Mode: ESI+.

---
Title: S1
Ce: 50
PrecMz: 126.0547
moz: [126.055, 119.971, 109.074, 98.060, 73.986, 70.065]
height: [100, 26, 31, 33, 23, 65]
assignment: ["precursor", null, null, "C5H8NO+ (CO lost)", null, "C4H8N+ (C2O2 lost)"]
C6H8NO2+; most likely C6H7NO2 as [M+H]+. No structure assigned. Observed at 0.2 min.

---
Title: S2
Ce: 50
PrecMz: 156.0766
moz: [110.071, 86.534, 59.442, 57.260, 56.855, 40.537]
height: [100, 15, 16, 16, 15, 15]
assignment: ["C5H8N3+ (CH2O2 lost)", null, null, null, null, null]
C6H10N3O2+; most likely C6H9N3O2 as [M+H]+. No structure assigned. A better scan would help confirm this. Observed at 0.2 min.
Candidates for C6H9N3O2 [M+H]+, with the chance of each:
  histidine, NC(Cc1c[nH]cn1)C(=O)O (11%)
  not listed (89%)

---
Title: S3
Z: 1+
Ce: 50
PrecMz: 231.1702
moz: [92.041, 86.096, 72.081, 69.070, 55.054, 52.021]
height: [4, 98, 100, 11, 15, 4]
assignment: [null, "C5H12N+ (C6H11NO3 lost)", "C4H10N+ (C7H13NO3 lost)", "C5H9+ (C6H14N2O3 lost)", "C4H7+ (C7H16N2O3 lost)", null]
Tentatively ValylIsoleucine, CCC(C)C(NC(=O)C(N)C(C)C)C(=O)O or a related isomer (C11H22N2O3, [M+H]+). Class: Carboxylic acids and derivatives. Observed at 0.2 min.

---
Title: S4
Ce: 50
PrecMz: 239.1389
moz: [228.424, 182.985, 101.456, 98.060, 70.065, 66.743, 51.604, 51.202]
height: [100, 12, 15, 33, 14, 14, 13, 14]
Ion formula probably C12H19N2O3+. Some main peaks are unassigned, so the spectrum may be mixed. Observed at 0.2 min.

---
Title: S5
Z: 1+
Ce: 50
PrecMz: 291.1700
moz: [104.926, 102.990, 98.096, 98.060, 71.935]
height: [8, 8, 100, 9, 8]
assignment: [null, null, "C6H12N+ (C10H11NO3 lost)", "C5H8NO+ (C11H15NO2 lost)", null]
C16H23N2O3+; most likely C16H22N2O3 as [M+H]+. No structure assigned. Observed at 0.2 min.
Candidates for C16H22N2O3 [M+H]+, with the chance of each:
  ethyl piperidinoacetylaminobenzoate, CCOC(=O)c1ccc(NC(=O)CN2CCCCC2)cc1 (48%)
  not listed (52%)

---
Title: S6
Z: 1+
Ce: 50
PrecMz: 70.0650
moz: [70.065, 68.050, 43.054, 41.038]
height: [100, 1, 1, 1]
assignment: ["precursor", null, "C3H7+ (HCN lost)", "C3H5+ (CH3N lost)"]
The ion is C4H8N+. Observed at 0.2 min.

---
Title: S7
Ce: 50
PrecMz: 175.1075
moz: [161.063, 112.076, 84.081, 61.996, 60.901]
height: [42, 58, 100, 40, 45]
assignment: [null, "C6H10NO+ (CH5NO2 lost)", "C5H10N+ (C2H5NO3 lost)", null, null]
C7H15N2O3+; most likely C7H14N2O3 as [M+H]+. No structure assigned. Class: Carboxylic acids and derivatives. Observed at 0.2 min.
Candidates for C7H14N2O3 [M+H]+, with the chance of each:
  N-epsilon-Formyl-L-lysine, NC(CCCCNC=O)C(=O)O (42%)
  not listed (58%)

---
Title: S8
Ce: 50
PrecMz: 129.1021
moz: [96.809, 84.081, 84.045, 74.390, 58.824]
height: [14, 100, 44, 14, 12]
assignment: [null, "C5H10N+ (CH3NO lost)", "C4H6NO+ (C2H7N lost)", null, null]
C6H13N2O+; most likely C6H12N2O as [M+H]+. No structure assigned. Observed at 0.2 min.

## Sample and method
Organism or sample type: Escherichia coli
Mass spectrometer: Thermo Orbitrap Exploris 240
Run details: material: culture supernatant; time: 0 h; dose: 4x MIC; strain: clinical isolate
Dataset: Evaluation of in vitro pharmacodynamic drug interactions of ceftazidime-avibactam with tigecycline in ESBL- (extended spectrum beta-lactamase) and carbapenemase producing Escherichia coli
